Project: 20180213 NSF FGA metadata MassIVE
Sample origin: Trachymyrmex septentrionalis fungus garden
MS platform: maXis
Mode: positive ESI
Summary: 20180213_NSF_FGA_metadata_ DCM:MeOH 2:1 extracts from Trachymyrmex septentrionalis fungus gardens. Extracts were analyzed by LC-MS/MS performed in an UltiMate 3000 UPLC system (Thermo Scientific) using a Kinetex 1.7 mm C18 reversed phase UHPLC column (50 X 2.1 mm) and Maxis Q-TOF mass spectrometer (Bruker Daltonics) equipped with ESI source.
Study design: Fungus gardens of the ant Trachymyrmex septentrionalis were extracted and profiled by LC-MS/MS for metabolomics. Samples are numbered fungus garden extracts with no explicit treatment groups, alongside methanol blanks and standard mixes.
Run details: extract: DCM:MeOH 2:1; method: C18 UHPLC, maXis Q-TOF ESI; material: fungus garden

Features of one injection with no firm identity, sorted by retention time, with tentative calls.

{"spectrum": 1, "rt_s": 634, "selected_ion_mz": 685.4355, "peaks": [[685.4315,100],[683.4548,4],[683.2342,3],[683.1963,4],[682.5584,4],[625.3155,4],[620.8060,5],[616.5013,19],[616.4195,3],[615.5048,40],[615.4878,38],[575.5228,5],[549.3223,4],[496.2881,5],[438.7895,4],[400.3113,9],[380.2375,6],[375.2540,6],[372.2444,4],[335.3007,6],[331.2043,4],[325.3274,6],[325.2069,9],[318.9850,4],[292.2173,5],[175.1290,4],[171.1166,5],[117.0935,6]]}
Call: Ion formula probably C42H63NaO4P+. This ion alone may not settle the call.

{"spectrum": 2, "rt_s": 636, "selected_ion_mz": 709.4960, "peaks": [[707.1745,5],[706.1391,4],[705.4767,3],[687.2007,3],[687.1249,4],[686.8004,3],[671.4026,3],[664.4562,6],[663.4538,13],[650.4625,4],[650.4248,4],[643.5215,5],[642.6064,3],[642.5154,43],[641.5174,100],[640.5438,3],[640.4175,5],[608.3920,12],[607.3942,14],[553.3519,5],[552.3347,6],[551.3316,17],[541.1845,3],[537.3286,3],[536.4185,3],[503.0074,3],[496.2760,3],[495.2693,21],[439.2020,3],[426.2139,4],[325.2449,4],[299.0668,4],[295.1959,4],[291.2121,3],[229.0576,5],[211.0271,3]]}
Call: Ion formula probably C37H74O10P+. This ion alone may not settle the call.

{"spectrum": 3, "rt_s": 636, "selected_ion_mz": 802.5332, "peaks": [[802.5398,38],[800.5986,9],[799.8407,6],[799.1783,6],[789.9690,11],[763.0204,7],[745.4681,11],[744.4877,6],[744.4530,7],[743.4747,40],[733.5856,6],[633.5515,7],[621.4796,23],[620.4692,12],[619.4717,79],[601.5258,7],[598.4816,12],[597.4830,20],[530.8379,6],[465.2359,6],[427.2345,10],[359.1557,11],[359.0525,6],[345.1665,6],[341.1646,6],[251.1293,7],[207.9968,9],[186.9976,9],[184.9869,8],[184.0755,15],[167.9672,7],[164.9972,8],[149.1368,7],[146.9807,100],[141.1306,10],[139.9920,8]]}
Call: Likely formula C44H78NO8P ([M+Na]+, ion C44H78NNaO8P+). Likely class: Glycerophospholipids.
Peak formulas, by exact mass: 146.9807 = C2H5NaO4P+ | 184.0755 = C12H10NO+ | 207.9968 = C3H8NNaO6P+ | 744.4530 = C40H68NNaO8P+ | 744.4877 = C41H72NNaO7P+ | 802.5398 = precursor

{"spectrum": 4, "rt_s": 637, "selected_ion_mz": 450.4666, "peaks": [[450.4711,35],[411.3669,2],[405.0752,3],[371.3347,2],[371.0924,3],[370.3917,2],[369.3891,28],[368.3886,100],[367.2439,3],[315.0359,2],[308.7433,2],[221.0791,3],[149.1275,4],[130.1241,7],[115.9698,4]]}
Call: Ion formula probably C30H60NO+. A better scan would help confirm this.
Peak formulas, by exact mass: 368.3886 = C24H50NO+ | 450.4711 = precursor

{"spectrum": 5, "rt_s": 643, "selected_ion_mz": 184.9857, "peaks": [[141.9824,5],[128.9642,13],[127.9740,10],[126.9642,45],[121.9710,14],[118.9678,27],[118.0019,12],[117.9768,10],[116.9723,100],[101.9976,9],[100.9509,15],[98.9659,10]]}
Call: Reads as inorganic or metal-containing ion.

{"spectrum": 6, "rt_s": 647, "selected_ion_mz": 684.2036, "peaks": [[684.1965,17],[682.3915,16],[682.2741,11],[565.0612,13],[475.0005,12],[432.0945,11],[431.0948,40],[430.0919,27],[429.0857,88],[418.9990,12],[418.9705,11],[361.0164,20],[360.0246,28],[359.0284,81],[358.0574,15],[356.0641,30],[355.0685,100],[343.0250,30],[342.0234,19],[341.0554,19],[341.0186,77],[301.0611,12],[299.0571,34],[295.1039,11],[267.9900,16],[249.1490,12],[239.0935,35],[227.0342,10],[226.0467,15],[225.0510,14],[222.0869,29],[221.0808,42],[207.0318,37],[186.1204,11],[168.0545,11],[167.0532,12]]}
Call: Reads as siloxane background ion. A better scan would help confirm this.

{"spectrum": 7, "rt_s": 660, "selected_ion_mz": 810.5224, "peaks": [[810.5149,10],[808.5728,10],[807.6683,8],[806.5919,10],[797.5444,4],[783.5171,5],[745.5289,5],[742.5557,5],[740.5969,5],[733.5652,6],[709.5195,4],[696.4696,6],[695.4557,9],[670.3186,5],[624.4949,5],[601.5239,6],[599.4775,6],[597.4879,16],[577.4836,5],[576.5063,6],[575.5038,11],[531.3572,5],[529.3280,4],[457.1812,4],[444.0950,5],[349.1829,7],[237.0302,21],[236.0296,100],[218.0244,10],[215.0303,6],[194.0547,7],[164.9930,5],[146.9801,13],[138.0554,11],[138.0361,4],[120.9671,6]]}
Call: Likely formula C42H78NO10P ([M+Na]+, ion C42H78NNaO10P+).
Peak formulas, by exact mass: 120.9671 = C2H2O4P+ | 138.0554 = C7H8NO2+ | 194.0547 = C4H14NNaO4P+ | 531.3572 = C30H53NaO4P+ | 783.5171 = C41H77NaO10P+ | 810.5149 = precursor

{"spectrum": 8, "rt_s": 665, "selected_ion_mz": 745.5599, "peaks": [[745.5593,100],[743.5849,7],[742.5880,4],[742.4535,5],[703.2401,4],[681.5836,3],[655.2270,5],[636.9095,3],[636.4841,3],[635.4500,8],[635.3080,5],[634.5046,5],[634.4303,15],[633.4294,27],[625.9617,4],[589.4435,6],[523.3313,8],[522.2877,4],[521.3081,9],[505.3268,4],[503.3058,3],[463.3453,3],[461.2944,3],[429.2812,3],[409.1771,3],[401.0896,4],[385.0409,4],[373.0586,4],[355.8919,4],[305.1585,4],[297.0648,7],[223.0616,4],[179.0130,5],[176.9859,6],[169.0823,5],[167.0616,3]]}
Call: Ion formula probably C45H77O8+. A better scan would help confirm this.

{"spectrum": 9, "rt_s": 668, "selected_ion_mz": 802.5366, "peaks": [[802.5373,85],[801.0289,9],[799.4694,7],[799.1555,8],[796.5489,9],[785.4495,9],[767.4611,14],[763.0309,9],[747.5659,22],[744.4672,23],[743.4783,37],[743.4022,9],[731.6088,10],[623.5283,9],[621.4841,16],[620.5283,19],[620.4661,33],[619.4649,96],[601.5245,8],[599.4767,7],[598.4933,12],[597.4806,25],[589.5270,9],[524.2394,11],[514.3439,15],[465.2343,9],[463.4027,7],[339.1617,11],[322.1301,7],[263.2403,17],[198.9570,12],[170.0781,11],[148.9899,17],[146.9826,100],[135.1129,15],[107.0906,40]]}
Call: Likely formula C44H78NO8P ([M+Na]+, ion C44H78NNaO8P+). Likely class: Glycerophospholipids.
Peak formulas, by exact mass: 170.0781 = C6H13NNaO3+ | 465.2343 = C23H39NaO6P+ | 802.5373 = precursor

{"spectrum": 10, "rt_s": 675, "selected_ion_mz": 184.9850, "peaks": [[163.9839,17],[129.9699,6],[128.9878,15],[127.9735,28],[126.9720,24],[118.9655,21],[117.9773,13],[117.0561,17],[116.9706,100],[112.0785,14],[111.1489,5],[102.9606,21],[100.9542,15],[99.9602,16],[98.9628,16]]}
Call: Reads as inorganic or metal-containing ion. A better scan would help confirm this.

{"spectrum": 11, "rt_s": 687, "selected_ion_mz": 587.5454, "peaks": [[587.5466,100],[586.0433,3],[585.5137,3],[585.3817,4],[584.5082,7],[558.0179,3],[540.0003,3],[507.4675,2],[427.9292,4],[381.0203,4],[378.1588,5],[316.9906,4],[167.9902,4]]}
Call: Ion formula probably C36H72N2NaO2+. This ion alone may not settle the call.

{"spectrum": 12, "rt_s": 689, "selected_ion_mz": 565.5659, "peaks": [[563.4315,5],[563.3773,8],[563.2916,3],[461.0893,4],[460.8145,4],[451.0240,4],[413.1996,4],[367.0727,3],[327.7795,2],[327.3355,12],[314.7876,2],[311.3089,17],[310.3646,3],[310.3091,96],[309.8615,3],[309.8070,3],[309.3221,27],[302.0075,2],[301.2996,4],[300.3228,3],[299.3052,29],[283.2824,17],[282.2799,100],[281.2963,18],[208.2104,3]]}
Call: Likely N-[2-(hexadecanoylamino)ethyl]octadecanamide, CCCCCCCCCCCCCCCCCC(=O)NCCNC(=O)CCCCCCCCCCCCCCC or a close isomer (C36H72N2O2, [M+H]+). A better scan would help confirm this.
Structure candidates for C36H72N2O2 [M+H]+, most likely first: N-[2-(hexadecanoylamino)ethyl]octadecanamide, CCCCCCCCCCCCCCCCCC(=O)NCCNC(=O)CCCCCCCCCCCCCCC: 74% | not listed: 26%
Peak formulas, by exact mass: 281.2963 = C18H37N2+ | 282.2799 = C18H36NO+ | 299.3052 = C18H39N2O+ | 310.3091 = C20H40NO+ | 327.3355 = C20H43N2O+

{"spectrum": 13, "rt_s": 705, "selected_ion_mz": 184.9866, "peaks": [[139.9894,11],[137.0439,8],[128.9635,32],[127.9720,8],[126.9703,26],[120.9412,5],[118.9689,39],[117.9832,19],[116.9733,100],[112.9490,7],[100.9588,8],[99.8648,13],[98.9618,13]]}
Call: Reads as inorganic or metal-containing ion.

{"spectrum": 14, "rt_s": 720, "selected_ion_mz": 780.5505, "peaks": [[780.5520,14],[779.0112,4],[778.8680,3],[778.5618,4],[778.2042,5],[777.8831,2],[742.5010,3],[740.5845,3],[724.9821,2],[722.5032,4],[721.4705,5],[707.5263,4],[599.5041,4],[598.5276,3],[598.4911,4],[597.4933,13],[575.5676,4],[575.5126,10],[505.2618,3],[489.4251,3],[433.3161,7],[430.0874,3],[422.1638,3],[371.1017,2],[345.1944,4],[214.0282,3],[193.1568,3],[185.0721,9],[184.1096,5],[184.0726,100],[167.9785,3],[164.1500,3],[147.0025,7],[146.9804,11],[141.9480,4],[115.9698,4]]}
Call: Likely formula C44H78NO8P ([M+H]+, ion C44H79NO8P+). Likely class: Glycerophospholipids.
Peak formulas, by exact mass: 184.0726 = C5H15NO4P+ | 184.1096 = C6H19NO3P+ | 599.5041 = C39H67O4+ | 780.5520 = precursor

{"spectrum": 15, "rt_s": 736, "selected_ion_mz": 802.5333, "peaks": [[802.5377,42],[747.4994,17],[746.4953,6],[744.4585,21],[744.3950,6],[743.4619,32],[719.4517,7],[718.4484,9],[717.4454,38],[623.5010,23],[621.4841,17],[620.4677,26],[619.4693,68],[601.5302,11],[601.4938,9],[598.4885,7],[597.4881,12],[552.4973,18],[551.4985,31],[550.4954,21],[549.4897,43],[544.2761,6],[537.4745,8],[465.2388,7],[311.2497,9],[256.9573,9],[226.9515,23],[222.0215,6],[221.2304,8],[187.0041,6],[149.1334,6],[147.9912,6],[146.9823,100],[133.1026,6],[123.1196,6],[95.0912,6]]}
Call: Ion formula probably C46H77NO8P+. A better scan would help confirm this.
Peak formulas, by exact mass: 149.1334 = C11H17+ | 465.2388 = C25H38O6P+ | 552.4973 = C34H66NO4+ | 717.4454 = C41H66O8P+ | 743.4619 = C43H68O8P+ | 744.4585 = C42H67NO8P+ | 747.4994 = C43H72O8P+ | 802.5377 = precursor

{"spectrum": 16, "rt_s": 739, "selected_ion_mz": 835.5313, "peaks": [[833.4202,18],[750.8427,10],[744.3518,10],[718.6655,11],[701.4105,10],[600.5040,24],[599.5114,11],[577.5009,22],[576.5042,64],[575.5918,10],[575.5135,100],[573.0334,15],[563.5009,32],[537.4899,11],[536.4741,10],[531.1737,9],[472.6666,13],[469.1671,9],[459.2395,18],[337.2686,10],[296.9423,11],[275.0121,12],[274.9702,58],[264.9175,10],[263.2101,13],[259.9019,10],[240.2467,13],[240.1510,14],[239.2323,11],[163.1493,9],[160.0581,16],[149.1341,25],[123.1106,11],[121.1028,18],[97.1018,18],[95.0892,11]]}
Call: Probably PI 34:2, C43H79O13P, as [M+H]+.
Peak formulas, by exact mass: 97.1018 = C7H13+ | 537.4899 = C34H65O4+ | 563.5009 = C36H67O4+ | 599.5114 = C36H72O4P+
